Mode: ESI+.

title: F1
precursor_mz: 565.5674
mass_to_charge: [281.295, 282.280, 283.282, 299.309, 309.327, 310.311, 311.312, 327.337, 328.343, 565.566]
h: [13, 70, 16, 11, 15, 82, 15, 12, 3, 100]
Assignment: Likely N-[2-(hexadecanoylamino)ethyl]octadecanamide, CCCCCCCCCCCCCCCCCC(=O)NCCNC(=O)CCCCCCCCCCCCCCC or a close isomer (C36H72N2O2, [M+H]+). Confidence 0.73. Elutes at 9.2 min.
Peaks: 281.295 C18H37N2+; 282.280 C18H36NO+; 309.327 C20H41N2+; 310.311 C20H40NO+; 327.337 C20H43N2O+; 565.566 C36H73N2O2+ (precursor)
Structure candidates for C36H72N2O2 [M+H]+, most likely first: N-[2-(hexadecanoylamino)ethyl]octadecanamide, CCCCCCCCCCCCCCCCCC(=O)NCCNC(=O)CCCCCCCCCCCCCCC, p=73%; something else, p=27%

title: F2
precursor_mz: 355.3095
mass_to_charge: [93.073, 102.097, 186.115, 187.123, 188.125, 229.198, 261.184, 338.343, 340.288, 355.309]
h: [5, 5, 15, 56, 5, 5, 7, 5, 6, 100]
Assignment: Tentative formulas, best first: C24H39N2+ 0.13. Elutes at 9.2 min.

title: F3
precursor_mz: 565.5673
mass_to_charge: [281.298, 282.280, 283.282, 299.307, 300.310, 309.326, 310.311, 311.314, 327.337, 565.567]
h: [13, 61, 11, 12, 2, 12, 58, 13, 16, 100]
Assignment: Likely N-[2-(hexadecanoylamino)ethyl]octadecanamide, CCCCCCCCCCCCCCCCCC(=O)NCCNC(=O)CCCCCCCCCCCCCCC or a close isomer (C36H72N2O2, [M+H]+). Class: Fatty Acyls. Confidence 0.73. Elutes at 9.2 min.
Peaks: 282.280 C18H36NO+; 299.307 C18H39N2O+; 309.326 C20H41N2+; 310.311 C20H40NO+; 327.337 C20H43N2O+; 565.567 C36H73N2O2+ (precursor)
Structure candidates for C36H72N2O2 [M+H]+, most likely first: N-[2-(hexadecanoylamino)ethyl]octadecanamide, CCCCCCCCCCCCCCCCCC(=O)NCCNC(=O)CCCCCCCCCCCCCCC, p=73%; something else, p=27%

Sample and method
Source: Homo sapiens
Mass spectrometer: maXis impact HD
Extract: 90% ethanol-water
Method: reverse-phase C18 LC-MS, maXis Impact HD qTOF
Material: stool (fecal swab)
Study: American Gut Phase 1 - Metabolomics
